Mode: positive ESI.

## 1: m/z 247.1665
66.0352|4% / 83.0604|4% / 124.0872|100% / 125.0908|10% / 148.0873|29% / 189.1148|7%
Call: Best ion formula, uncertain: C12H19N6+. Observed at 520 s.
Assigned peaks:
  148.0873 = C8H10N3+ (loss of C4H9N3)
  124.0872 = C6H10N3+ (loss of C6H9N3)
  83.0604 = C4H7N2+ (loss of C8H12N4)

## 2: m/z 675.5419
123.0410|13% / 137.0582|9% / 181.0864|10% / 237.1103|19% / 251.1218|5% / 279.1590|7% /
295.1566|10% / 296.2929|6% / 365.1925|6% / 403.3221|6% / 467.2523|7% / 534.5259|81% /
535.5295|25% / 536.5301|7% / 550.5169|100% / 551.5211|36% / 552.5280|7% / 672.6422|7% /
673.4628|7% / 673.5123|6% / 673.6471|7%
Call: Probably PE-Cer 35:1;O2, C37H75N2O6P, as [M+H]+. Observed at 527 s.
Assigned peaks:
  550.5169 = C35H68NO3+ (loss of C2H8NO3P)
  534.5259 = C35H68NO2+ (loss of C2H8NO4P)
  296.2929 = C19H38NO+
  181.0864 = C10H13O3+
  137.0582 = C8H9O2+

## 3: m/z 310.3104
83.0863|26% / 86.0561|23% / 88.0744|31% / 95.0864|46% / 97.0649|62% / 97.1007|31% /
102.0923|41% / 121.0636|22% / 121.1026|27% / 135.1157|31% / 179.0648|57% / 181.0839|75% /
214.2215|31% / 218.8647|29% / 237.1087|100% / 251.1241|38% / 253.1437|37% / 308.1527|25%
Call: Best ion formula, uncertain: C20H40NO+. A better scan would help confirm this. Much of the strong signal is not assigned to this ion. Observed at 542 s.

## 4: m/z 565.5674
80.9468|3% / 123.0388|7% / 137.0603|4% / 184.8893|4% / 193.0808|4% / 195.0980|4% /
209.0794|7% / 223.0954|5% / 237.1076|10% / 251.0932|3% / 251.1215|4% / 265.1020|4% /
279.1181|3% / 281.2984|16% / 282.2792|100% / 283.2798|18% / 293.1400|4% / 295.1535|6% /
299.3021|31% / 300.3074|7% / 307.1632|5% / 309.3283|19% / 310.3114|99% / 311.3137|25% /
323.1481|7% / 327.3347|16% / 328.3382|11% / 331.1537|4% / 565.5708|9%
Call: [M+H]+ of C36H72N2O2; probably N-[2-(hexadecanoylamino)ethyl]octadecanamide, CCCCCCCCCCCCCCCCCC(=O)NCCNC(=O)CCCCCCCCCCCCCCC or a near isomer. Likely class: Fatty Acyls. A better scan would help confirm this. Observed at 546 s.
Possible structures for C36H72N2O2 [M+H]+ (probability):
  N-[2-(hexadecanoylamino)ethyl]octadecanamide, CCCCCCCCCCCCCCCCCC(=O)NCCNC(=O)CCCCCCCCCCCCCCC, p=74%
  something else, p=26%
Assigned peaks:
  565.5708 = precursor
  327.3347 = C20H43N2O+
  310.3114 = C20H40NO+
  309.3283 = C20H41N2+
  282.2792 = C18H36NO+
  137.0603 = C8H9O2+

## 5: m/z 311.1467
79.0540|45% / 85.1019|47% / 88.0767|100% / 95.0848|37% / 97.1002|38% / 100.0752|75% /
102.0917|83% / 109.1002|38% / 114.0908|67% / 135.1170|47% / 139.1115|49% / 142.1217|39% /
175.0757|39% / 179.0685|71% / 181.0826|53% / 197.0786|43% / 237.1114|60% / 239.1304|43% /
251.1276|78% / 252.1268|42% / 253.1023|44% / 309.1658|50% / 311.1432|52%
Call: Best ion formula, uncertain: C14H24NaO6+. A better scan would help confirm this. Observed at 550 s.
Assigned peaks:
  311.1432 = precursor
  253.1023 = C11H18NaO5+ (loss of C3H6O)
  251.1276 = C14H19O4+ (loss of H5NaO2)
  197.0786 = C8H14NaO4+ (loss of C6H10O2)
  181.0826 = C8H14NaO3+ (loss of C6H10O3)
  179.0685 = C8H12NaO3+ (loss of C6H12O3)
  175.0757 = C11H11O2+ (loss of C3H13NaO4)
  139.1115 = C9H15O+ (loss of C5H9NaO5)
  135.1170 = C10H15+ (loss of C4H9NaO6)
  109.1002 = C8H13+
  97.1002 = C7H13+
  95.0848 = C7H11+
  85.1019 = C6H13+
  79.0540 = C6H7+

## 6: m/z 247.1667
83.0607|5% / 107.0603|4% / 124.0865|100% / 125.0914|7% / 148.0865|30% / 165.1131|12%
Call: Best ion formula, uncertain: C12H19N6+. Observed at 551 s.
Assigned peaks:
  165.1131 = C8H13N4+ (loss of C4H6N2)
  148.0865 = C8H10N3+ (loss of C4H9N3)
  124.0865 = C6H10N3+ (loss of C6H9N3)
  107.0603 = C6H7N2+ (loss of C6H12N4)
  83.0607 = C4H7N2+ (loss of C8H12N4)

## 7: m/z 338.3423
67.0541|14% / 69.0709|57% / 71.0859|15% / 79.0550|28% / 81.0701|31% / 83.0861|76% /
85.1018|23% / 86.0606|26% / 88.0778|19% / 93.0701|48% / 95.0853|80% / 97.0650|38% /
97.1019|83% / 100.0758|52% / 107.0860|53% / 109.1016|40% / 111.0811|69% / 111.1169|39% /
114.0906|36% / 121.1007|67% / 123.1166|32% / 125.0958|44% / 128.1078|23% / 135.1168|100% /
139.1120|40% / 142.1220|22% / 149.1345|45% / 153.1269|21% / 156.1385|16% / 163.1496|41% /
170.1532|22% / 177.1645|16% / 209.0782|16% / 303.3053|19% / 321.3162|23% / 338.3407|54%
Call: Likely formula C22H43NO ([M+H]+, ion C22H44NO+). Likely class: Fatty Acyls. Observed at 577 s.
Assigned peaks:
  338.3407 = precursor
  321.3162 = C22H41O+ (loss of NH3)
  303.3053 = C22H39+ (loss of H2O + NH3)
  177.1645 = C13H21+ (loss of C9H23NO)
  170.1532 = C10H20NO+ (loss of C12H24)
  156.1385 = C9H18NO+ (loss of C13H26)
  153.1269 = C10H17O+ (loss of C12H27N)
  142.1220 = C8H16NO+ (loss of C14H28)
  139.1120 = C9H15O+ (loss of C13H29N)
  135.1168 = C10H15+
  128.1078 = C7H14NO+
  125.0958 = C8H13O+
  123.1166 = C9H15+
  121.1007 = C9H13+
  114.0906 = C6H12NO+
  111.1169 = C8H15+
  111.0811 = C7H11O+
  109.1016 = C8H13+
  107.0860 = C8H11+
  100.0758 = C5H10NO+
  97.1019 = C7H13+
  97.0650 = C6H9O+
  95.0853 = C7H11+
  93.0701 = C7H9+
  86.0606 = C4H8NO+
  85.1018 = C6H13+
  83.0861 = C6H11+
  81.0701 = C6H9+
  79.0550 = C6H7+
  71.0859 = C5H11+
  69.0709 = C5H9+
  67.0541 = C5H7+

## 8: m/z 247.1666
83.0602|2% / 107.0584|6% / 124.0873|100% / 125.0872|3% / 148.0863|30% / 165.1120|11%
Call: Best ion formula, uncertain: C12H19N6+. Observed at 583 s.
Assigned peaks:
  165.1120 = C8H13N4+ (loss of C4H6N2)
  148.0863 = C8H10N3+ (loss of C4H9N3)
  124.0873 = C6H10N3+ (loss of C6H9N3)

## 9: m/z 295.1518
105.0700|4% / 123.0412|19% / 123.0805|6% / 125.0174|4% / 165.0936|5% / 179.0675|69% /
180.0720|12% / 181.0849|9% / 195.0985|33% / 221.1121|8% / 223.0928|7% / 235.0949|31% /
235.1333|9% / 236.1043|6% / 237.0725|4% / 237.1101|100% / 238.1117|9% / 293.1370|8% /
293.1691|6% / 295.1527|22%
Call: Best ion formula, uncertain: C14H24NaO5+. Observed at 592 s.
Possible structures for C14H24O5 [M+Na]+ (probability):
  1,2-bis[(4S)-2,2-dimethyl-1,3-dioxolan-4-yl]but-3-en-2-ol, C=CC(O)(CC1COC(C)(C)O1)C1COC(C)(C)O1, p=16%
  something else, p=84%
Assigned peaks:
  295.1527 = precursor
  237.0725 = C10H14NaO5+ (loss of C4H10)
  235.1333 = C14H19O3+ (loss of H5NaO2)
  235.0949 = C11H16NaO4+ (loss of C3H8O)
  223.0928 = C10H16NaO4+ (loss of C4H8O)
  195.0985 = C9H16NaO3+ (loss of C5H8O2)
  181.0849 = C10H13O3+ (loss of C4H11NaO2)
  179.0675 = C8H12NaO3+ (loss of C6H12O2)
  123.0805 = C8H11O+ (loss of C6H13NaO4)
  105.0700 = C8H9+ (loss of C6H15NaO5)

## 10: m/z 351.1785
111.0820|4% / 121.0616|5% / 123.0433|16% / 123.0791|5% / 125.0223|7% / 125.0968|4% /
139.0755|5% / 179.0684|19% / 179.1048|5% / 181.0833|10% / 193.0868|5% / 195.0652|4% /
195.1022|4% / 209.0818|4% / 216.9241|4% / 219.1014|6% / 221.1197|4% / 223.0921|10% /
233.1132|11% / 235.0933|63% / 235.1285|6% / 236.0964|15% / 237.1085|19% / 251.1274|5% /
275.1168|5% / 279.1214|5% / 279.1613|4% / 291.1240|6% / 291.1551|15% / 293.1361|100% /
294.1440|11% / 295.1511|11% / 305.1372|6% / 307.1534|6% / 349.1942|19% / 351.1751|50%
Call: Likely formula C17H28O6 ([M+Na]+, ion C17H28NaO6+). Observed at 593 s.
Assigned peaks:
  351.1751 = precursor
  305.1372 = C15H22NaO5+ (loss of C2H6O)
  295.1511 = C14H24NaO5+ (loss of C3H4O)
  291.1551 = C15H24NaO4+ (loss of C2H4O2)
  251.1274 = C14H19O4+ (loss of C3H9NaO2)
  235.1285 = C12H20NaO3+ (loss of C5H8O3)
  235.0933 = C11H16NaO4+ (loss of C6H12O2)
  233.1132 = C12H18NaO3+ (loss of C5H10O3)
  223.0921 = C10H16NaO4+ (loss of C7H12O2)
  195.1022 = C11H15O3+ (loss of C6H13NaO3)
  195.0652 = C10H11O4+ (loss of C7H17NaO2)
  193.0868 = C11H13O3+ (loss of C6H15NaO3)
  181.0833 = C8H14NaO3+ (loss of C9H14O3)
  179.1048 = C9H16NaO2+ (loss of C8H12O4)
  179.0684 = C8H12NaO3+ (loss of C9H16O3)
  139.0755 = C8H11O2+
  125.0223 = C6H5O3+
  121.0616 = C6H10NaO+

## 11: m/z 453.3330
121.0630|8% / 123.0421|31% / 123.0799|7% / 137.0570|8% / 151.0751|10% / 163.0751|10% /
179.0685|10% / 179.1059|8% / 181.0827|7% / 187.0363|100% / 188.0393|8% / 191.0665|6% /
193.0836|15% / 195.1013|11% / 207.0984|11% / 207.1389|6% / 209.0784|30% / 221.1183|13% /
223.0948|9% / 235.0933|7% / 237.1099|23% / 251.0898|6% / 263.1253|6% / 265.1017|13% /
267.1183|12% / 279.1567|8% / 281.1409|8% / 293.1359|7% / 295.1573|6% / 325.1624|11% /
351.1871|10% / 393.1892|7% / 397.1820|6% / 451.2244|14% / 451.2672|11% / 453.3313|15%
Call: Best ion formula, uncertain: C28H46NaO3+. Observed at 596 s.
Possible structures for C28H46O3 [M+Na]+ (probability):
  Cc1cc(O)c(C=O)c2c1OC(C)(CCCC(C)CCCC(C)CCCC(C)C)CC2, p=11%
  CC(=CCC1=C(O)C(C)=C(C)C(=O)C1=O)CCCC(C)CCCC(C)CCCC(C)C, p=6%
  Cc1c(O)cc2c(c1C)OC(C)(CCCC(C)CCCC(C)CCCC(C)C)CC2=O, p=5%
  CC(=O)c1c(O)ccc2c1OC(C)(CCCC(C)CCCC(C)CCCC(C)C)CC2, p=5%
  Cc1c(O)cc2c(c1C=O)OC(C)(CCCC(C)CCCC(C)CCCC(C)C)CC2, p=5%
  something else, p=68%
Assigned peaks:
  453.3313 = precursor
  221.1183 = C13H17O3+
  207.1389 = C13H19O2+
  207.0984 = C10H16NaO3+
  195.1013 = C11H15O3+
  193.0836 = C9H14NaO3+
  191.0665 = C9H12NaO3+
  187.0363 = C9H8NaO3+
  181.0827 = C8H14NaO3+
  179.1059 = C11H15O2+
  179.0685 = C8H12NaO3+
  163.0751 = C10H11O2+
  151.0751 = C9H11O2+
  137.0570 = C6H10NaO2+
  123.0799 = C8H11O+
  121.0630 = C6H10NaO+

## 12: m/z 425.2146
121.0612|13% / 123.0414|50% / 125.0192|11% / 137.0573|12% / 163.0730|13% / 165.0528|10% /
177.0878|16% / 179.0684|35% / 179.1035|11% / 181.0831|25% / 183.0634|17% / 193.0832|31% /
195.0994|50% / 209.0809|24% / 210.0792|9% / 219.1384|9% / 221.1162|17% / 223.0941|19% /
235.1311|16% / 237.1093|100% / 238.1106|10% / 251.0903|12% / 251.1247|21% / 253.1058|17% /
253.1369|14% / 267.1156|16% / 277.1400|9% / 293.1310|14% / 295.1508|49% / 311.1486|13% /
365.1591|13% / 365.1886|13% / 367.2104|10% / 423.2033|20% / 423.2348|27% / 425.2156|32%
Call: Likely formula C20H34O8 ([M+Na]+, ion C20H34NaO8+). Observed at 605 s.
Assigned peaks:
  425.2156 = precursor
  365.1591 = C17H26NaO7+ (loss of C3H8O)
  311.1486 = C16H23O6+ (loss of C4H11NaO2)
  295.1508 = C14H24NaO5+ (loss of C6H10O3)
  277.1400 = C14H22NaO4+ (loss of C6H12O4)
  251.1247 = C12H20NaO4+ (loss of C8H14O4)
  251.0903 = C11H16NaO5+ (loss of C9H18O3)
  223.0941 = C10H16NaO4+
  219.1384 = C14H19O2+
  209.0809 = C11H13O4+
  195.0994 = C9H16NaO3+
  193.0832 = C9H14NaO3+
  183.0634 = C7H12NaO4+
  181.0831 = C8H14NaO3+
  179.1035 = C9H16NaO2+
  179.0684 = C8H12NaO3+
  177.0878 = C9H14NaO2+
  165.0528 = C7H10NaO3+
  163.0730 = C8H12NaO2+
  137.0573 = C6H10NaO2+
  121.0612 = C6H10NaO+

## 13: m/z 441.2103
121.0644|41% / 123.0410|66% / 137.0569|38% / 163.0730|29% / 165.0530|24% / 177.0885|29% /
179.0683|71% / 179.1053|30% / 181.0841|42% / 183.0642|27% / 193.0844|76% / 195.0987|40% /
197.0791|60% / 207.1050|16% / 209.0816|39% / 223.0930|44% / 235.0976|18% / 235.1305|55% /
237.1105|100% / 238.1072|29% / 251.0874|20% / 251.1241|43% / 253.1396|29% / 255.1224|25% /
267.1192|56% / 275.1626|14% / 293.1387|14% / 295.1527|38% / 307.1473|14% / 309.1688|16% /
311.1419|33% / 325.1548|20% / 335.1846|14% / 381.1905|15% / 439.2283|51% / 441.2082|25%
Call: Likely formula C20H34O9 ([M+Na]+, ion C20H34NaO9+). A better scan would help confirm this. Observed at 605 s.
Assigned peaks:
  441.2082 = precursor
  267.1192 = C12H20NaO5+ (loss of C8H14O4)
  255.1224 = C13H19O5+ (loss of C7H15NaO4)
  253.1396 = C12H22NaO4+ (loss of C8H12O5)
  251.1241 = C12H20NaO4+ (loss of C8H14O5)
  251.0874 = C11H16NaO5+ (loss of C9H18O4)
  235.1305 = C12H20NaO3+
  235.0976 = C13H15O4+
  223.0930 = C10H16NaO4+
  209.0816 = C11H13O4+
  195.0987 = C9H16NaO3+
  183.0642 = C9H11O4+
  181.0841 = C8H14NaO3+
  179.0683 = C8H12NaO3+
  177.0885 = C9H14NaO2+
  165.0530 = C7H10NaO3+
  163.0730 = C8H12NaO2+
  137.0569 = C6H10NaO2+
  121.0644 = C8H9O+

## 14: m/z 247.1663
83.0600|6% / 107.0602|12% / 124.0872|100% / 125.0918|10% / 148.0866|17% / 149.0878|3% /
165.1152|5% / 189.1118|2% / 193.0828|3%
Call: Best ion formula, uncertain: C12H19N6+. Observed at 613 s.
Assigned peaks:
  148.0866 = C8H10N3+ (loss of C4H9N3)
  124.0872 = C6H10N3+ (loss of C6H9N3)
  107.0602 = C6H7N2+ (loss of C6H12N4)
  83.0600 = C4H7N2+ (loss of C8H12N4)

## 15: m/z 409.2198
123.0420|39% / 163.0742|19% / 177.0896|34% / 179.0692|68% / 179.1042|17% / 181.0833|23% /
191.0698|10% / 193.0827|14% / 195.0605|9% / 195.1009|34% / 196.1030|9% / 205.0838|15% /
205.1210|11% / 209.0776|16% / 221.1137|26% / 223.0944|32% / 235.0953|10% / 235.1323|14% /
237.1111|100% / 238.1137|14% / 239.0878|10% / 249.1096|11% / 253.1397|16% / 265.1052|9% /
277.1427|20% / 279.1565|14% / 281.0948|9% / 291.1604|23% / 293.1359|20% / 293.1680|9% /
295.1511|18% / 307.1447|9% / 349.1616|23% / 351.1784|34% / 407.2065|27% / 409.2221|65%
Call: Best ion formula, uncertain: C20H34NaO7+. This spectrum alone may not be enough to confirm it. Observed at 617 s.
Assigned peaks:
  409.2221 = precursor
  349.1616 = C17H26NaO6+ (loss of C3H8O)
  293.1359 = C14H22NaO5+ (loss of C6H12O2)
  291.1604 = C17H23O4+ (loss of C3H11NaO3)
  277.1427 = C14H22NaO4+ (loss of C6H12O3)
  265.1052 = C12H18NaO5+ (loss of C8H16O2)
  253.1397 = C12H22NaO4+ (loss of C8H12O3)
  249.1096 = C12H18NaO4+ (loss of C8H16O3)
  239.0878 = C10H16NaO5+ (loss of C10H18O2)
  235.1323 = C14H19O3+ (loss of C6H15NaO4)
  235.0953 = C11H16NaO4+ (loss of C9H18O3)
  221.1137 = C11H18NaO3+ (loss of C9H16O4)
  209.0776 = C9H14NaO4+
  205.0838 = C10H14NaO3+
  195.1009 = C11H15O3+
  193.0827 = C9H14NaO3+
  191.0698 = C11H11O3+
  181.0833 = C8H14NaO3+
  179.1042 = C9H16NaO2+
  179.0692 = C10H11O3+
  163.0742 = C10H11O2+

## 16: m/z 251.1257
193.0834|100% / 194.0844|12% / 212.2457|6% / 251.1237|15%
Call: Likely formula C12H20O4 ([M+Na]+, ion C12H20NaO4+). Observed at 622 s.
Assigned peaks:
  251.1237 = precursor
  193.0834 = C9H14NaO3+ (loss of C3H6O)

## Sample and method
Sample origin: Ceratotherium simum simum
MS platform: maXis
Preparation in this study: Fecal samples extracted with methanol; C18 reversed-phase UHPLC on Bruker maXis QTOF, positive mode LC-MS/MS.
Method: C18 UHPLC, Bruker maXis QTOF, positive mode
Material: feces
Extract: methanol
Dataset: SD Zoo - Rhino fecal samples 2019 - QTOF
